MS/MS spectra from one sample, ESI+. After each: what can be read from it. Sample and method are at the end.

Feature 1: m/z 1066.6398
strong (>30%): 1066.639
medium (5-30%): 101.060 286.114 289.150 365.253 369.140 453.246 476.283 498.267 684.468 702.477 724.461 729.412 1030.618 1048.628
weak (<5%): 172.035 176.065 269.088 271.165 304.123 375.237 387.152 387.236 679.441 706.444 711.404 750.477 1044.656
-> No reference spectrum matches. No confident formula. Losses from the precursor: 2 H2O to 1030.618. Small ions: 101.060 C5H9O2+. Observed at 5.5 min.

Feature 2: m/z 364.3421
strong (>30%): 89.060 151.097 [C6H15O4+]
medium (5-30%): 107.070 [C4H11O3+] 133.086 303.326
weak (<5%): 74.097
-> Tentatively 2-[2-(2-tetradecoxyethoxy)ethoxy]ethanol, CCCCCCCCCCCCCCOCCOCCOCCO or a related isomer (C20H42O4, [M+NH4]+). Class: Organooxygen compounds. Observed at 5.6 min.
Ranked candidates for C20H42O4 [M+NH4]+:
- 2-[2-(2-tetradecoxyethoxy)ethoxy]ethanol, CCCCCCCCCCCCCCOCCOCCOCCO, p=0.59
- other, p=0.41

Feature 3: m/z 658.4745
strong (>30%): 101.060 [C5H9O2+]
medium (5-30%): 59.050 [C3H7O+] 74.097
-> C32H68NO12+; most likely C32H64O12 as [M+NH4]+. No structure assigned. Observed at 4.9 min.
Ranked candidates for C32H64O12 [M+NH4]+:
- CC(=O)OC(C)COC(C)COC(C)COC(C)COC(C)COC(C)COC(C)COC(C)COC(C)COC(C)CO (in silico), p=0.06
- CC(=O)OCC(C)OCC(C)OCC(C)OCC(C)OCC(C)OCC(C)OCC(C)OCC(C)OCC(C)OCC(C)O (in silico), p=0.04
- CCC(=O)OCCOCC(C)OCC(C)OCC(C)OCC(C)OCC(C)OCC(C)OCC(C)OCC(C)OCC(C)O (in silico), p=0.03
- other, p=0.87

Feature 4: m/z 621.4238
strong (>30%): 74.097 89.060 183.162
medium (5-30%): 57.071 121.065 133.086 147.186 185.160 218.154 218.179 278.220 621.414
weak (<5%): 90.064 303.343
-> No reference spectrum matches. No confident formula. Small ions: 133.086 C6H13O3+, 121.065 C8H9O+, 89.060 C4H9O2+, 74.097 C4H12N+. Observed at 5.0 min.

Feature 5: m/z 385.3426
strong (>30%): 84.081 [C5H10N+]
medium (5-30%): 56.050 [C3H6N+] 74.061 [C3H8NO+] 102.055 [C4H8NO2+] 120.066 [C4H10NO3+] 130.087 [C6H12NO2+] 147.113 [C6H15N2O2+]
weak (<5%): 121.069 385.342 [C22H45N2O3+ (precursor)]
-> C22H45N2O3+; most likely C22H44N2O3 as [M+H]+. No structure assigned. Class: Carboxylic acids and derivatives. Observed at 4.9 min.
Ranked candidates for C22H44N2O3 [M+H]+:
- Lys-C16:0, CCCCCCCCCCCCCCCC(=O)NC(CCCCN)C(=O)O, p=0.21
- 2-amino-6-(hexadecanoylamino)hexanoic acid, CCCCCCCCCCCCCCCC(=O)NCCCCC(N)C(=O)O, p=0.07
- other, p=0.72

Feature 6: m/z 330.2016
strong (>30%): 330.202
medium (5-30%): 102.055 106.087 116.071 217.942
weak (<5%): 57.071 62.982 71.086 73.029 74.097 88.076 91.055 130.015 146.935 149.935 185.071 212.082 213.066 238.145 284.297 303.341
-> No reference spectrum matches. No confident formula. Small ions: 116.071 C5H10NO2+, 106.087 C4H12NO2+, 102.055 C4H8NO2+, 88.076 C4H10NO+, 74.097 C4H12N+, 71.086 C5H11+. Observed at 4.9 min.

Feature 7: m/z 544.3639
strong (>30%): 74.097 [C4H12N+]
medium (5-30%): 57.071 [C4H9+] 133.102 [C10H13+] 303.333
weak (<5%): 59.050 [C3H7O+]
-> Best ion formula, uncertain: C32H50NO6+. Observed at 5.3 min.

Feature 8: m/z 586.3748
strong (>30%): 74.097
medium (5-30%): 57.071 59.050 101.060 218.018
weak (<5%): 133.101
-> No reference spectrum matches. Tentative formulas, best first: C34H52NO7+ 0.51. Assuming C34H52NO7+: assigned ions: 133.101 C10H13+, 101.060 C5H9O2+, 74.097 C4H12N+, 59.050 C3H7O+, 57.071 C4H9+. Observed at 5.5 min.

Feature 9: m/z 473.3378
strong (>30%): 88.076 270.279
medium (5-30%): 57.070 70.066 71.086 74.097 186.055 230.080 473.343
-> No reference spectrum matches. Tentative formulas, best first: C28H45N2O4+ 0.87. Top candidate: [M+H]+ of C28H44N2O4. Assuming C28H45N2O4+: peaks explained: 270.279 C17H36NO+, 186.055 C11H8NO2+, 88.076 C4H10NO+, 74.097 C4H12N+, 71.086 C5H11+, 70.066 C4H8N+, 57.070 C4H9+. Observed at 4.9 min.

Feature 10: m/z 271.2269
strong (>30%): 57.070 [C4H9+] 69.070 [C5H9+] 71.086 [C5H11+] 81.070 [C6H9+ (loss of C10H22O3)] 83.086 [C6H11+ (loss of C10H20O3)] 85.102 [C6H13+ (loss of C10H18O3)] 95.086 [C7H11+ (loss of C9H20O3)] 97.101 [C7H13+ (loss of C9H18O3)] 109.101 [C8H13+ (loss of C8H18O3)] 111.117 [C8H15+ (loss of C8H16O3)] 113.096 [C7H13O+ (loss of C9H18O2)] 121.065 [C8H9O+ (loss of C8H22O2)] 217.775 217.802
medium (5-30%): 55.055 [C4H7+] 67.055 [C5H7+] 79.054 [C6H7+ (loss of C10H24O3)] 93.070 [C7H9+ (loss of C9H22O3)] 104.080 105.070 [C8H9+ (loss of C8H22O3)] 107.086 [C8H11+ (loss of C8H20O3)] 119.086 [C9H11+ (loss of C7H20O3)] 123.117 [C9H15+ (loss of C7H16O3)] 127.010 201.128 217.196 [C16H25+ (loss of 3 H2O)] 241.123 255.138
-> C16H31O3+; most likely C16H30O3 as [M+H]+. No structure assigned. Class: Fatty Acyls. Observed at 5.1 min.
Ranked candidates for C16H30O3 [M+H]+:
- 10-keto palmitic acid, CCCCCCC(=O)CCCCCCCCC(=O)O, p=0.30
- other, p=0.70

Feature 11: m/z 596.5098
strong (>30%): 74.097
medium (5-30%): 57.071 [C4H9+] 59.050 [C3H7O+]
weak (<5%): 89.060
-> Best ion formula, uncertain: C32H70NO8+. This spectrum alone may not be enough to confirm it. Observed at 5.6 min.

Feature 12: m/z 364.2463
strong (>30%): 364.245 [C19H35NNaO4+ (precursor)]
medium (5-30%): 74.097 [C4H12N+] 112.037 [C3H7NNaO2+] 275.197 293.209 [C16H30NaO3+ (loss of C3H5NO)]
weak (<5%): 91.054 [C7H7+] 95.913 122.082 [C4H12NO3+] 235.259 244.931 274.215 [C16H29NNaO+ (loss of C3H6O3)] 303.331
-> Best ion formula, uncertain: C19H35NNaO4+. Observed at 4.8 min.

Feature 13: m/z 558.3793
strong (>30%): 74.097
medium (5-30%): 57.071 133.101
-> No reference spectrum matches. Tentative formulas, best first: C33H52NO6+ 0.88. Assuming C33H52NO6+: peaks explained: 133.101 C10H13+, 74.097 C4H12N+, 57.071 C4H9+. Observed at 5.3 min.

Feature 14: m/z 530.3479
strong (>30%): 133.101 [C10H13+] 149.096 [C10H13O+]
medium (5-30%): 57.071 [C4H9+] 69.071 [C5H9+] 74.097 85.065 [C5H9O+] 91.055 [C7H7+] 111.081 [C7H11O+] 127.076 [C7H11O2+] 153.091 [C9H13O2+] 171.101 [C9H15O3+] 189.112 [C9H17O4+]
weak (<5%): 69.034 [C4H5O+] 109.065 [C7H9O+] 147.080 [C10H11O+]
-> C31H48NO6+; most likely C31H44O6 as [M+NH4]+. No structure assigned. Class: Benzene and substituted derivatives. Observed at 5.4 min.

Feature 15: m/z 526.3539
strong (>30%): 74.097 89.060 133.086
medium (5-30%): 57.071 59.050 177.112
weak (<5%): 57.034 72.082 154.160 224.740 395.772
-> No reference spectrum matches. No confident formula. Small ions: 133.086 C6H13O3+, 89.060 C4H9O2+, 74.097 C4H12N+. Observed at 5.5 min.

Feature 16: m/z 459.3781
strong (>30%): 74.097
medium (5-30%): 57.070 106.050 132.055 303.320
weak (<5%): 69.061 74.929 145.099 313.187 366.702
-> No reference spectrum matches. No confident formula. Small ions: 106.050 C3H8NO3+, 74.097 C4H12N+, 57.070 C4H9+. Observed at 5.0 min.

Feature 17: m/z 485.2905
strong (>30%): 105.070 [C8H9+] 133.101 [C10H13+]
medium (5-30%): 91.055 [C7H7+ benzyl/tropylium]
-> [M+H]+ of C29H40O6, probably CCCc1ccc(C2OC(C(O)CO)C3OC(c4ccc(CCC)cc4)OC(CCC)C3O2)cc1. Class: Benzene and substituted derivatives. Observed at 5.3 min.
Ranked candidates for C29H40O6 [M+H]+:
- CCCc1ccc(C2OC(C(O)CO)C3OC(c4ccc(CCC)cc4)OC(CCC)C3O2)cc1, p=0.85
- other, p=0.15

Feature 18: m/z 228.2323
strong (>30%): 69.071 [C5H9+ (loss of C9H21NO)] 84.081 [C5H10N+ (loss of C9H20O)] 228.232 [C14H30NO+ (precursor)]
medium (5-30%): 55.055 [C4H7+ (loss of C10H23NO)] 57.071 [C4H9+ (loss of C10H21NO)] 70.066 [C4H8N+ (loss of C10H22O)] 71.086 [C5H11+ (loss of C9H19NO)] 83.086 [C6H11+ (loss of C8H19NO)] 97.102 [C7H13+ (loss of C7H17NO)] 210.222 [C14H28N+ (loss of H2O)]
weak (<5%): 56.050 [C3H6N+ (loss of C11H24O)] 67.055 [C5H7+ (loss of C9H23NO)] 81.070 [C6H9+ (loss of C8H21NO)] 85.102 [C6H13+ (loss of C8H17NO)] 95.086 [C7H11+ (loss of C7H19NO)] 98.097 [C6H12N+ (loss of C8H18O)] 111.117 [C8H15+ (loss of C6H15NO)]
-> C14H30NO+; most likely C14H29NO as [M+H]+. No structure assigned. Observed at 5.5 min.

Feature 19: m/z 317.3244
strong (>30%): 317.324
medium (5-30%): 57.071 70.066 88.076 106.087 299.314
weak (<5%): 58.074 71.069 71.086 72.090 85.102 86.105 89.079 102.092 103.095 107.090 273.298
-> Ion formula C19H42NO2+; adduct and structure open. The selected precursor is its M+1 isotope peak. Observed at 4.9 min.

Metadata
Sample origin: Bacillus subtilis
Treatment: untreated control
Study: ChemProp2-Xenobiotic Metabolism
Tags: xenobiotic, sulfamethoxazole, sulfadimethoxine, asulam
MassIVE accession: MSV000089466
